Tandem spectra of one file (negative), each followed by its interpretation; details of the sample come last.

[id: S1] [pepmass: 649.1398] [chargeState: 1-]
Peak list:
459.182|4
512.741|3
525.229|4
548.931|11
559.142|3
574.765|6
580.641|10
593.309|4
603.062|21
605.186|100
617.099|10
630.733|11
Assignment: Tentative composition C29H29O17-. Another ion of the same compound would help confirm this. Some main peaks are unassigned, so the spectrum may be mixed. RT 2882 s. Collision energy 35.

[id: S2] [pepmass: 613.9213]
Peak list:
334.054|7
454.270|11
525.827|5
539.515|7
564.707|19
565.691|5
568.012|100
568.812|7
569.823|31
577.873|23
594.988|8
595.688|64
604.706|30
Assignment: Likely inorganic or metal-containing ion. The spectrum may be mixed. RT 2793 s. Collision energy 35.

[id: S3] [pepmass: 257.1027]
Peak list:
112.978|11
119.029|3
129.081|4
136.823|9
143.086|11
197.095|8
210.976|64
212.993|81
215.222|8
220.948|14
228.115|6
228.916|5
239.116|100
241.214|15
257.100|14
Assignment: Tentative composition C12H17O6-. Another ion of the same compound would help confirm this. Some main peaks are unassigned, so the spectrum may be mixed. RT 2776 s. Collision energy 35.

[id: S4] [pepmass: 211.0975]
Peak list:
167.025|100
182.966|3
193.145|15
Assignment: Tentative composition C11H15O4-. Some main peaks are unassigned, so the spectrum may be mixed. The spectrum may be mixed. RT 2792 s. Collision energy 35.

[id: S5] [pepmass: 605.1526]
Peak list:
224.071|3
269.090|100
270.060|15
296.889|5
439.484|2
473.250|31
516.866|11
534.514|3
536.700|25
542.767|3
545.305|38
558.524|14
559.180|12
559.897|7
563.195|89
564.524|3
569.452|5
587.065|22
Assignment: Tentative composition C28H29O15-. A better scan would help confirm this. Some main peaks are unassigned, so the spectrum may be mixed. RT 2888 s. Collision energy 35.

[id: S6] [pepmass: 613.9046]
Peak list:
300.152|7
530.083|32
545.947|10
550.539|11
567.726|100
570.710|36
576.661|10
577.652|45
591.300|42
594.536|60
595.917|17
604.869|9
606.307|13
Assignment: Likely inorganic or metal-containing ion. The spectrum may be mixed. RT 2695 s. Collision energy 35.

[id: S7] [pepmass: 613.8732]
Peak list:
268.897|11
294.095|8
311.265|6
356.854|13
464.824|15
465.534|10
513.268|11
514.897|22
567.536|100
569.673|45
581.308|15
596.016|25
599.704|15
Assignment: Likely inorganic or metal-containing ion. The spectrum may be mixed. RT 2763 s. Collision energy 35.

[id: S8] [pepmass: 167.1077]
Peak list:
81.089|4
110.141|10
123.118|100 [C9H15- (CO2 lost)]
136.861|13
139.095|3
Assignment: Ion C10H15O2-, likely [M-H]- of C10H16O2; structure open. RT 2784 s. Collision energy 35.

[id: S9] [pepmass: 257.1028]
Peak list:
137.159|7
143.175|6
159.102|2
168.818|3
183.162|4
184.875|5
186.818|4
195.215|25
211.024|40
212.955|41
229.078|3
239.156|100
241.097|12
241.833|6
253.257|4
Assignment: Tentative composition C12H17O6-. Another ion of the same compound would help confirm this. Some main peaks are unassigned, so the spectrum may be mixed. RT 2779 s. Collision energy 35.

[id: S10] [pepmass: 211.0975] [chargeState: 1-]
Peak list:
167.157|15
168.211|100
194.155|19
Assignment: Tentative composition C11H15O4-. Some main peaks are unassigned, so the spectrum may be mixed. The spectrum may be mixed. RT 2783 s. Collision energy 35.

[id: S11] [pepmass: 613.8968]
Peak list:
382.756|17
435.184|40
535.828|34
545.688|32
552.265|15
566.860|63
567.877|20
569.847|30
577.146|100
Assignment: Likely inorganic or metal-containing ion. RT 2749 s. Collision energy 35.

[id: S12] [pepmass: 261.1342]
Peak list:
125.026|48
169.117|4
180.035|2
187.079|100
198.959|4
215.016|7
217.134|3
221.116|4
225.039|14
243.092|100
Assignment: Tentative composition C12H21O6-. A better scan would help confirm this. Some main peaks are unassigned, so the spectrum may be mixed. RT 2828 s. Collision energy 35.

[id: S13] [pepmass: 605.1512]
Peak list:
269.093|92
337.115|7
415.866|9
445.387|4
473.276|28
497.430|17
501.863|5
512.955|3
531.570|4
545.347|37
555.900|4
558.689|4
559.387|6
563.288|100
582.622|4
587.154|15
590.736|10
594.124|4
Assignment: Tentative composition C28H29O15-. A better scan would help confirm this. Some main peaks are unassigned, so the spectrum may be mixed. RT 2892 s. Collision energy 35.

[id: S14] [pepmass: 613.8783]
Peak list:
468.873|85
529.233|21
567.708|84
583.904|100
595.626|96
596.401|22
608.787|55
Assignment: Likely inorganic or metal-containing ion. RT 2686 s. Collision energy 35.

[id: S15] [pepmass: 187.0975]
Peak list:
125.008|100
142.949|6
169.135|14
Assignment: Ion formula C9H15O4-; adduct and structure open. Some main peaks are unassigned, so the spectrum may be mixed. RT 3076 s. Collision energy 35.

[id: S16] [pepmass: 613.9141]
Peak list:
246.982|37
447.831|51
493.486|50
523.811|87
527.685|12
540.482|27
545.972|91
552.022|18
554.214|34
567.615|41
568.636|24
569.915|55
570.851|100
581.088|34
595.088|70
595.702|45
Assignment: Likely inorganic or metal-containing ion. The spectrum may be mixed. RT 2630 s. Collision energy 35.

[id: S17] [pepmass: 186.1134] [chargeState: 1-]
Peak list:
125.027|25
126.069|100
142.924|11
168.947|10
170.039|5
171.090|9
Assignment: Tentative composition C9H16NO3-. The spectrum may be mixed. RT 2592 s. Collision energy 35.

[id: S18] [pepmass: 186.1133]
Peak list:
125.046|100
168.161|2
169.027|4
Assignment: Ion C9H16NO3-, likely [M-H]- of C9H17NO3; structure open. Some main peaks are unassigned, so the spectrum may be mixed. The spectrum may be mixed. RT 2606 s. Collision energy 35.

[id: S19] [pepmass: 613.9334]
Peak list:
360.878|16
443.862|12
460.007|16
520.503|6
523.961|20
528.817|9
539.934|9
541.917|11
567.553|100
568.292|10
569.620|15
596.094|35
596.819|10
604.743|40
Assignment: Likely inorganic or metal-containing ion. The spectrum may be mixed. RT 2825 s. Collision energy 35.

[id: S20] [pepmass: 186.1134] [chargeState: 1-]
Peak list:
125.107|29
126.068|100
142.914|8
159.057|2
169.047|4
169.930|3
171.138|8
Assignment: Tentative composition C9H16NO3-. RT 2589 s. Collision energy 35.
Chance of each structure for C9H17NO3 [M-H]-: 8-amino-7-oxononanoic acid, CC(N)C(=O)CCCCCC(=O)O 8% | 4-methylhexanoylglycine, CCC(C)CCC(=O)NCC(=O)O 4% | N-Heptanoylglycine, CCCCCCC(=O)NCC(=O)O 3% | not listed 85%

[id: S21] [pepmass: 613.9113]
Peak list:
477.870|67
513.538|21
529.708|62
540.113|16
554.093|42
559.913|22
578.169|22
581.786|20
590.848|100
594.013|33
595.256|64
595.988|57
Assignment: Likely inorganic or metal-containing ion. The spectrum may be mixed. RT 3060 s. Collision energy 35.

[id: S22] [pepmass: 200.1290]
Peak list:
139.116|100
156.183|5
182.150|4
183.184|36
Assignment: Tentative composition C10H18NO3-. Some main peaks are unassigned, so the spectrum may be mixed. RT 2895 s. Collision energy 35.

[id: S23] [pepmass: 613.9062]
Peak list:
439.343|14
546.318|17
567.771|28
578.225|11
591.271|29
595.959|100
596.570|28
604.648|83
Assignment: Likely inorganic or metal-containing ion. RT 2616 s. Collision energy 35.

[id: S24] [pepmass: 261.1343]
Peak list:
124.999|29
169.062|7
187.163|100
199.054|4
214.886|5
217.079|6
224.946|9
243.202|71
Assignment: Tentative composition C12H21O6-. Some main peaks are unassigned, so the spectrum may be mixed. RT 2831 s. Collision energy 35.

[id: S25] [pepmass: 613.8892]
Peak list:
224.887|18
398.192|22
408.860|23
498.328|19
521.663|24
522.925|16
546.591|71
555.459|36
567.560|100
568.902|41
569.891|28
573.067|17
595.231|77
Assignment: Likely inorganic or metal-containing ion. The spectrum may be mixed. RT 2949 s. Collision energy 35.

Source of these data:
Mass spectrometer: LTQ-FT (Thermo Fisher Scientific)
Run details: blank or medium control
Project: LC-MS analysis of parsley
Repository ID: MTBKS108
